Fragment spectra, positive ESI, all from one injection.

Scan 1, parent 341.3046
341.3021 <58> [C21H41O3+ (precursor)]
297.1843 <4>
210.1953 <7>
169.0969 <6>
144.1094 <5>
137.1343 <16>
125.1319 <6> [C9H17+]
111.1183 <5>
109.1011 <11> [C8H13+]
103.0753 <6> [C5H11O2+]
99.1062 <4>
97.1007 <8> [C7H13+]
89.0594 <10>
85.1011 <48> [C6H13+]
81.0679 <13>
71.0856 <100> [C5H11+]
70.0728 <9>
67.0550 <17> [C5H7+]
58.0740 <11>
57.0702 <42> [C4H9+]
55.0540 <7> [C4H7+]
Result: Likely the lipid MG 18:0 (C21H42O4, [M+H-H2O]+). RT 443 s.

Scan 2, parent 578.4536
578.4521 <100> [C31H65NO6P+ (precursor)]
564.8237 <2>
563.4232 <5>
563.3463 <2>
562.4161 <3>
562.3159 <2>
560.4143 <4>
499.3320 <1>
473.2640 <2>
447.7423 <3>
323.1652 <2>
291.1759 <7>
184.0702 <24>
113.0598 <10> [C6H9O2+]
104.1064 <24> [C5H14NO+]
103.0364 <5>
71.0725 <19>
Result: Ion formula probably C31H65NO6P+. RT 438 s.
Possible structures (probability): CCCCCCCCC=CCCCCCCCCCCCCC(C)(C)C(O)(O)OP(=O)([O-])OCC[N+](C)(C)C as [M+H]+ (16%) | CCCCCCCCC=CCCCCCCCCCCCCOCC(COP(=O)(O)OCC[N+](C)(C)C)OC as [M]+ (4%) | something else (80%)

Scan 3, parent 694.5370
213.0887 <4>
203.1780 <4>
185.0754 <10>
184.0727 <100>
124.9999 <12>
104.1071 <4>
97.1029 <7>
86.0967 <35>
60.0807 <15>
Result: By mass alone: 86.0967 C5H12N+, 60.0807 C3H10N+. Formula: undetermined. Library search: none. RT 438 s.

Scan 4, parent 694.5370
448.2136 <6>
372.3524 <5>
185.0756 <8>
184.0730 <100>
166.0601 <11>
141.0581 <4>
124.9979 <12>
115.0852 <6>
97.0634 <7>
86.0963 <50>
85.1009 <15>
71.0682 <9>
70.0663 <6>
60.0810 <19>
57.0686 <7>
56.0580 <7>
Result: By mass alone: 86.0963 C5H12N+, 85.1009 C6H13+, 60.0810 C3H10N+. Formula: undetermined. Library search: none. RT 439 s.

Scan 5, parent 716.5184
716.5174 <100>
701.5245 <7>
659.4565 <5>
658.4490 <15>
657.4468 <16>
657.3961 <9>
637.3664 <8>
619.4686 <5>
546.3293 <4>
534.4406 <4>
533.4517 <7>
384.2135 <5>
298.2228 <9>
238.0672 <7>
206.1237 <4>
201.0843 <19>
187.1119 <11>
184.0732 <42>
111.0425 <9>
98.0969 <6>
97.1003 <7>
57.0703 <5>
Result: By mass alone: 98.0969 C6H12N+, 97.1003 C7H13+, 57.0703 C4H9+. Formula: undetermined. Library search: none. RT 437 s.

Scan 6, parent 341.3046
341.3023 <64> [C21H41O3+ (precursor)]
325.1863 <7>
325.1299 <8>
225.1640 <4>
123.1149 <16>
116.0775 <7>
111.1148 <12>
110.1056 <18>
109.0993 <22>
99.1168 <10> [C7H15+]
97.0998 <30>
95.0860 <20> [C7H11+]
85.1004 <72> [C6H13+]
83.0855 <31> [C6H11+]
81.0706 <9> [C6H9+]
71.0857 <91> [C5H11+]
69.0695 <61> [C5H9+]
57.0705 <100> [C4H9+]
57.0337 <8> [C3H5O+]
Result: Likely the lipid MG 18:0 (C21H42O4, [M+H-H2O]+). RT 442 s.

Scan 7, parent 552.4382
497.1902 <5>
280.0020 <8>
184.0728 <6>
166.0594 <9>
126.0026 <14>
125.0004 <53> [C2H6O4P+]
105.1063 <12>
104.1069 <94> [C5H14NO+]
98.9827 <10>
95.0864 <11>
86.0965 <100> [C5H12N+]
71.0848 <14> [C5H11+]
71.0741 <12>
60.0810 <17> [C3H10N+]
58.0644 <12> [C3H8N+]
56.0562 <15>
Result: Tentatively the lipid LPC O-21:0 (C29H62NO6P, [M+H]+). RT 437 s.

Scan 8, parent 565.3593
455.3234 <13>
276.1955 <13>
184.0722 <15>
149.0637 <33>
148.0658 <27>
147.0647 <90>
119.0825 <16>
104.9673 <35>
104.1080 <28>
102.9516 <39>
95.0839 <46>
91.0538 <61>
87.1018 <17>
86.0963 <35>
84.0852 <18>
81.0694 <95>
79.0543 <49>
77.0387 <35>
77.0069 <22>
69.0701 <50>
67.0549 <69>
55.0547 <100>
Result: By mass alone: 91.0538 C7H7+, 86.0963 C5H12N+, 81.0694 C6H9+, 79.0543 C6H7+, 77.0387 C6H5+, 69.0701 C5H9+, 67.0549 C5H7+, 55.0547 C4H7+. Formula: undetermined. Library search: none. RT 444 s.

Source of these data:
Source: Tunicata
Mass spectrometer: 6545 Q-TOF LC/MS
Preparation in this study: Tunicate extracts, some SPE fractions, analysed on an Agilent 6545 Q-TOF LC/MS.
Material: tunicate
Method: Agilent 6545 Q-TOF LC/MS
Title: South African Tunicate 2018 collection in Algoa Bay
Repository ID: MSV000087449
